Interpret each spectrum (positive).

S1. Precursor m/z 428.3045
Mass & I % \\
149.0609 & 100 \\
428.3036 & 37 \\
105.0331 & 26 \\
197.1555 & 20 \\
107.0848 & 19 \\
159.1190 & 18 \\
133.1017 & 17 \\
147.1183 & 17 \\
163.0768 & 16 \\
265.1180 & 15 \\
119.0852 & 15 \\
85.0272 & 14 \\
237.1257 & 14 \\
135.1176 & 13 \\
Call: Low-mass fragments fit 135.1176 C10H15+. Elutes at 301 s.

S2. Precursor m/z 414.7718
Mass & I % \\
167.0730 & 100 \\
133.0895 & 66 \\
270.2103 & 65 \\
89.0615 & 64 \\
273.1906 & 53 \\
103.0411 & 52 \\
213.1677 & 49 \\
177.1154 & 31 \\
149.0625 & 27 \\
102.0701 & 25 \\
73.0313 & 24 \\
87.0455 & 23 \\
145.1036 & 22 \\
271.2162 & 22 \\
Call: Low-mass fragments fit 89.0615 C4H9O2+, 87.0455 C4H7O2+. Often a marker: 89.0615 (polyethylene glycol unit); isomers are possible. Elutes at 225 s.

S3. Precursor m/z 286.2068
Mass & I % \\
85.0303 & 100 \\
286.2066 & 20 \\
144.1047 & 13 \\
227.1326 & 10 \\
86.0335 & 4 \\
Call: Losses from the precursor: C3H9N to 227.1326. Low-mass fragments fit 85.0303 C4H5O2+. Elutes at 227 s.

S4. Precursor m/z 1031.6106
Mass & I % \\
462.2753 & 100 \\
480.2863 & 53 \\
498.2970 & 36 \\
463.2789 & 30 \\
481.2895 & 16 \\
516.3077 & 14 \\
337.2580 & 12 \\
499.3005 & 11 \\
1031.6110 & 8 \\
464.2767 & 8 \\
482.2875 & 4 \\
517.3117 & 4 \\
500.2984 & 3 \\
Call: Best ion formula, uncertain: C52H93N2O14P2+. Another ion of the same compound would help confirm this. (p = 0.58). Elutes at 261 s.

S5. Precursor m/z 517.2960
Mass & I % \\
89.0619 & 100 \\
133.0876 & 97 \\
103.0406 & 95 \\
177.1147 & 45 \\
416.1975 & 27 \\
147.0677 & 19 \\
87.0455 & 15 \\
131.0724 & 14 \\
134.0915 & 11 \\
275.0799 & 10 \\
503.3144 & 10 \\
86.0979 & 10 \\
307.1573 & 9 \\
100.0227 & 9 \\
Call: Low-mass fragments fit 87.0455 C4H7O2+, 86.0979 C5H12N+. Elutes at 194 s.

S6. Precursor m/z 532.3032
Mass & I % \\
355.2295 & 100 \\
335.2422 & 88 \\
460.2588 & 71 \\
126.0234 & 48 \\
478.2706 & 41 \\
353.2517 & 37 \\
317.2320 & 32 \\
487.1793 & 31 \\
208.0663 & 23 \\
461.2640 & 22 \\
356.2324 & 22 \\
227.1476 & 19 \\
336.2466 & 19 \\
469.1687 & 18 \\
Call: Losses from the precursor: 3 H2O to 478.2706. Elutes at 242 s.

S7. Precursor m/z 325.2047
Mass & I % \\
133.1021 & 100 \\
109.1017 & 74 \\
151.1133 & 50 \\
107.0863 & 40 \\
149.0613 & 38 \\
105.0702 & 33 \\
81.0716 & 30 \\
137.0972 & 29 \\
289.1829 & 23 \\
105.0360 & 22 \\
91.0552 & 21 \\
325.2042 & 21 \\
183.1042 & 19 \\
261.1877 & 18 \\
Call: Formula candidates: C15H33O5S+ (96% of fragment height); C18H29O5+ (91% of fragment height). The first would be C15H32O5S as [M+H]+. Under C15H33O5S+: assigned ions: 289.1829 C15H29O3S+, 261.1877 C14H29O2S+, 151.1133 C10H15O+, 137.0972 C9H13O+, 133.1021 C10H13+, 109.1017 C8H13+, 107.0863 C8H11+, 105.0702 C8H9+, 105.0360 C4H9OS+, 91.0552 C7H7+, 81.0716 C6H9+. Losses from the precursor: 2 H2O to 289.1829, CH2O2 + H2O to 261.1877. Elutes at 281 s.

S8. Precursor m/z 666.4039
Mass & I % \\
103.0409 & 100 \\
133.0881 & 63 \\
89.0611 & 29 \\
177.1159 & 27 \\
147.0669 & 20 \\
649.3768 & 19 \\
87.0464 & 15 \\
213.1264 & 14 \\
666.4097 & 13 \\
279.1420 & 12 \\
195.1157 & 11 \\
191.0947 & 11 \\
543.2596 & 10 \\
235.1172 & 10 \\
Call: Formula candidates: C32H60NO13+ (91% of fragment height); C39H56NO8+ (91% of fragment height). Losses from the precursor: NH3 to 649.3768. Low-mass fragments fit 89.0611 C4H9O2+. Often a marker: 89.0611 (polyethylene glycol unit); isomers are possible. Elutes at 211 s.

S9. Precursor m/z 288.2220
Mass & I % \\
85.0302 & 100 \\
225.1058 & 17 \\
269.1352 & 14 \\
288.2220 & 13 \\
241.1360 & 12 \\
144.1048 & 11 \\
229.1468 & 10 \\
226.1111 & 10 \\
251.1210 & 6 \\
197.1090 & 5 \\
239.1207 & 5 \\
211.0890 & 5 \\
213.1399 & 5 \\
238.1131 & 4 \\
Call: Losses from the precursor: C3H9N to 229.1468. Low-mass fragments fit 85.0302 C4H5O2+. Elutes at 257 s.

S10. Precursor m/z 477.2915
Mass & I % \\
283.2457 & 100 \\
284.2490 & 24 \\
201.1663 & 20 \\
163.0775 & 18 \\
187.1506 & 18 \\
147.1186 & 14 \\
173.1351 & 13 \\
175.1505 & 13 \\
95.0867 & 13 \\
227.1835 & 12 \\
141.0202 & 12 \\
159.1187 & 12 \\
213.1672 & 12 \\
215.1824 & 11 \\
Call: Low-mass fragments fit 95.0867 C7H11+. Elutes at 268 s.

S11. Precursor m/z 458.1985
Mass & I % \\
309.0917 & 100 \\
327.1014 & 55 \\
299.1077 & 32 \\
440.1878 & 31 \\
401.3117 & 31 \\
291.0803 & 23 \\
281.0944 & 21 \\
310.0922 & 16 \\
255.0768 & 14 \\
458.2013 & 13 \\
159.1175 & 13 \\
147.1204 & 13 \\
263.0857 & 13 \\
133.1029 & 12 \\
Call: Formula candidates: C20H32N3O7S+ (90% of fragment height). Losses from the precursor: H2O to 440.1878. Elutes at 282 s.

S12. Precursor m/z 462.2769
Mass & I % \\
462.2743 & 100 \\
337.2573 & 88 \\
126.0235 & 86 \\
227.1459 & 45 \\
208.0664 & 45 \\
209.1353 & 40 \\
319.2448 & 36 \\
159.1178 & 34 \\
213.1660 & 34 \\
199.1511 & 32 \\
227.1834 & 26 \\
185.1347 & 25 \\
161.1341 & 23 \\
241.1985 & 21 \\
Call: Not annotated. Elutes at 262 s.

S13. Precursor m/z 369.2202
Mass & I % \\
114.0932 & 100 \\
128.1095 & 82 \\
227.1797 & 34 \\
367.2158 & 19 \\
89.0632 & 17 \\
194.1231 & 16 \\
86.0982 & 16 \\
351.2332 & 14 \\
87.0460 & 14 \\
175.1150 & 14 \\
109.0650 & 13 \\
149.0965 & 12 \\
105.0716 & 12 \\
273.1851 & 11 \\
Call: Low-mass fragments fit 114.0932 C6H12NO+, 86.0982 C5H12N+. Often a marker: 86.0982 (leucine or isoleucine immonium); isomers are possible. Elutes at 219 s.

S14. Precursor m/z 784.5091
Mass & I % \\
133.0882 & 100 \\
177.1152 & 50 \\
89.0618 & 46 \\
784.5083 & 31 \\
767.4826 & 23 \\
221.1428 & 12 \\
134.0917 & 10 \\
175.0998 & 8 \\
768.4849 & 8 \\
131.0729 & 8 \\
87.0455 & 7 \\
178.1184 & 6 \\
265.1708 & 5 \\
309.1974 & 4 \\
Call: Losses from the precursor: NH3 to 767.4826. Low-mass fragments fit 87.0455 C4H7O2+. Elutes at 220 s.

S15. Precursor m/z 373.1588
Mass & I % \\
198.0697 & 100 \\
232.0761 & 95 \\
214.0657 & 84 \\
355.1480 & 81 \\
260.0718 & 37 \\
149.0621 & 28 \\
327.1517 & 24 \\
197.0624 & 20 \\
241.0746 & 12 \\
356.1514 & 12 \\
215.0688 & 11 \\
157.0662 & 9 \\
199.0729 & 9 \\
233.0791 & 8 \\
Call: Formula candidates: C20H22FN2O4+ (100% of fragment height). Losses from the precursor: H2O to 355.1480, CH2O2 to 327.1517. Elutes at 246 s.

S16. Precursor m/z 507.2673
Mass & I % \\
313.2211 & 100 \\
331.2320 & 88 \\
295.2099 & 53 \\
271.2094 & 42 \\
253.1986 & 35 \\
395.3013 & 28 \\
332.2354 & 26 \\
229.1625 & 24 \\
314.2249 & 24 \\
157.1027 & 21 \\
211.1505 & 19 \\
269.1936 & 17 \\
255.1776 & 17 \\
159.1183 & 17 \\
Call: Losses from the precursor: C6H8O6 to 331.2320. Elutes at 264 s.

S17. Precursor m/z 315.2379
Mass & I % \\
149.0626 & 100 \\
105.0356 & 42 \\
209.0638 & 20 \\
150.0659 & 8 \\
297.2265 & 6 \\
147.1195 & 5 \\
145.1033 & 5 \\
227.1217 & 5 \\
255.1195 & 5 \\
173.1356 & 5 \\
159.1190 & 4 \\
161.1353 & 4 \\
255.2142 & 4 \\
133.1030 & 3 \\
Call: Formula candidates: C18H35O2S+ (75% of fragment height). Elutes at 274 s.

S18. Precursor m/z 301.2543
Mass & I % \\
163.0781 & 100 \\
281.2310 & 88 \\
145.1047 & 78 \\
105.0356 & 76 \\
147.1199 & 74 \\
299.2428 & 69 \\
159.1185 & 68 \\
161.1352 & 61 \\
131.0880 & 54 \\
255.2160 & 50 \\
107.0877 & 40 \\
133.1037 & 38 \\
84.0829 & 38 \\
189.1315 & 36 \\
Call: Best ion formula, uncertain: C21H33O+. Some main peaks are unassigned, so the spectrum may be mixed. Elutes at 275 s.

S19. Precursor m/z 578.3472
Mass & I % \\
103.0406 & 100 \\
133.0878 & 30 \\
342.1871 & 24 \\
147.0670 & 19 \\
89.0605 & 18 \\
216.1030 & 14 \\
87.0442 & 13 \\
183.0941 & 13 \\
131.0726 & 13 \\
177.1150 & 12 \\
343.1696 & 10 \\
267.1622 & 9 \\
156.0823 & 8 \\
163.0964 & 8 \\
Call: Formula candidates: C28H53NO9P+ (97% of fragment height). Low-mass fragments fit 89.0605 C4H9O2+, 87.0442 C4H7O2+. Often a marker: 89.0605 (polyethylene glycol unit); isomers are possible. Elutes at 201 s.

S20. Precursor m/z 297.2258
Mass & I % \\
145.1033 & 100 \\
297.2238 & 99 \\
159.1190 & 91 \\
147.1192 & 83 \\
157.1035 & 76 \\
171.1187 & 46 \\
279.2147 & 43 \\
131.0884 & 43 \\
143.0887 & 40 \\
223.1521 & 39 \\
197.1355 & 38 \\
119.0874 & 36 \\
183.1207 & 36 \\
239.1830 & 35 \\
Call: Formula candidates: C18H33OS+ (100% of fragment height). Losses from the precursor: H2O to 279.2147. Elutes at 241 s.

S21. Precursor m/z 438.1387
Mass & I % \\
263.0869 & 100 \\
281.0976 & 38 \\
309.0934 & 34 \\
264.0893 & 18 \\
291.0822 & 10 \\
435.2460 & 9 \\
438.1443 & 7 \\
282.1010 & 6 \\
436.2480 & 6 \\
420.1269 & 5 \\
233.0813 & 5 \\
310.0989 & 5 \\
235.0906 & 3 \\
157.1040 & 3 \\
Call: Formula candidates: C24H24NO5S+ (82% of fragment height). Losses from the precursor: C5H7NO3 to 309.0934. Elutes at 254 s.

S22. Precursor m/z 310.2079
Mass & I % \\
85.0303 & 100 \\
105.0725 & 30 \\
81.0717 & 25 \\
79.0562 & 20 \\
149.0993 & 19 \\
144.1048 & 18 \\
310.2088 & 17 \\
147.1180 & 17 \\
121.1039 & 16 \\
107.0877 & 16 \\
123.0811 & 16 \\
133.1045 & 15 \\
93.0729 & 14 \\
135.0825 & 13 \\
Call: Low-mass fragments fit 81.0717 C6H9+. Elutes at 246 s.

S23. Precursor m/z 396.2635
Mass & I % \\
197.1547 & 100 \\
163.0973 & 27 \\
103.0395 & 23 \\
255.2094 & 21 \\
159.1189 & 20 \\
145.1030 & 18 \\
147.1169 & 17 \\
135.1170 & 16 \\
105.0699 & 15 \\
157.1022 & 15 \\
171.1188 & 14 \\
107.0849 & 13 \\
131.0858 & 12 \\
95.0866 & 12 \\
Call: Formula candidates: C24H34N3O2+ (95% of fragment height). Low-mass fragments fit 95.0866 C7H11+. Elutes at 301 s.

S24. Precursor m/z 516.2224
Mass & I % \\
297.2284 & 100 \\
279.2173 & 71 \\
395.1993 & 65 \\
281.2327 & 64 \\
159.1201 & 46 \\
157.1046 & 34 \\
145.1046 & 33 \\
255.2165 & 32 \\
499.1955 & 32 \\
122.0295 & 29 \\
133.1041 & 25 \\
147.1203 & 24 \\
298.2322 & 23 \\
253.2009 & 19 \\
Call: Best ion formula, uncertain: C25H35NNaO9+. Another ion of the same compound would help confirm this. Elutes at 222 s.

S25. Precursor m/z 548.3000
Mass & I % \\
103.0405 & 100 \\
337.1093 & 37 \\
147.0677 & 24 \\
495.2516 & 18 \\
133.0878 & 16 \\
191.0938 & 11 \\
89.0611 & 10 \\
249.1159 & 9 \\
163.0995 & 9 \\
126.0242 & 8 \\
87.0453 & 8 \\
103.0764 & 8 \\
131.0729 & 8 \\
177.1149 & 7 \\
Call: Formula candidates: C25H46N3O8S+ (100% of fragment height). Low-mass fragments fit 89.0611 C4H9O2+, 87.0453 C4H7O2+. Elutes at 196 s.

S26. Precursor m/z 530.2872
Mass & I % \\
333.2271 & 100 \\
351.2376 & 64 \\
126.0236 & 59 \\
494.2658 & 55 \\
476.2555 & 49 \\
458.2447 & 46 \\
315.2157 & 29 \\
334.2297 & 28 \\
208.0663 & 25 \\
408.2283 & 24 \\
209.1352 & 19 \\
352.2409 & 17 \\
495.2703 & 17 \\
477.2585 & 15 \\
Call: Losses from the precursor: 2 H2O to 494.2658, 3 H2O to 476.2555. Elutes at 217 s.

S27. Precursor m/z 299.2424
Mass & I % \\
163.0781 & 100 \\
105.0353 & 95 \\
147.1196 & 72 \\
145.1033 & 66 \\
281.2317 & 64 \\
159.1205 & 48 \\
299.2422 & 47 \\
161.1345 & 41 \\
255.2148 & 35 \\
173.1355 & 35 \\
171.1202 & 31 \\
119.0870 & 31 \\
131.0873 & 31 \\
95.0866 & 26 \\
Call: Losses from the precursor: H2O to 281.2317. Low-mass fragments fit 95.0866 C7H11+. Elutes at 278 s.

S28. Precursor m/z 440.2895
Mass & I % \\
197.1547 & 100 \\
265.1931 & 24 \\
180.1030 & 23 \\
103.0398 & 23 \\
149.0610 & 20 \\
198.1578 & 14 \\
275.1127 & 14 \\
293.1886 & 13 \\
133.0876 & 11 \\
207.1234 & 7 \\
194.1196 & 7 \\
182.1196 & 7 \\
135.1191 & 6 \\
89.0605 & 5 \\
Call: Best ion formula, uncertain: C20H42NO9+. This scan alone may not settle the call. (p = 0.70). Elutes at 304 s.
Peak formulas, by exact mass: 207.1234 = C9H19O5+ | 197.1547 = C12H21O2+ | 194.1196 = C11H16NO2+ | 182.1196 = C10H16NO2+ | 180.1030 = C10H14NO2+ | 149.0610 = C9H9O2+ | 133.0876 = C6H13O3+ | 103.0398 = C4H7O3+ | 89.0605 = C4H9O2+

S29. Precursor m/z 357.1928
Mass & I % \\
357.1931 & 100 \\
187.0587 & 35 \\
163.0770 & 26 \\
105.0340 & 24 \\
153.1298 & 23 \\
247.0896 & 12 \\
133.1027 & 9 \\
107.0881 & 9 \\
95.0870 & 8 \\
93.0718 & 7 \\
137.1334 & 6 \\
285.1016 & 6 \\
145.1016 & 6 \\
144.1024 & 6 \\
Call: Low-mass fragments fit 137.1334 C10H17+, 95.0870 C7H11+. Elutes at 297 s.

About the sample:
Species: Homo sapiens
Acquired on: maXis
Preparation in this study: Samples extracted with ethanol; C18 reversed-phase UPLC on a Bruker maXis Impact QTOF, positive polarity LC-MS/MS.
Method: C18 RP-UPLC maXis Impact positive mode
Clinical group: healthy late preterm infant
Material: feces
Keywords: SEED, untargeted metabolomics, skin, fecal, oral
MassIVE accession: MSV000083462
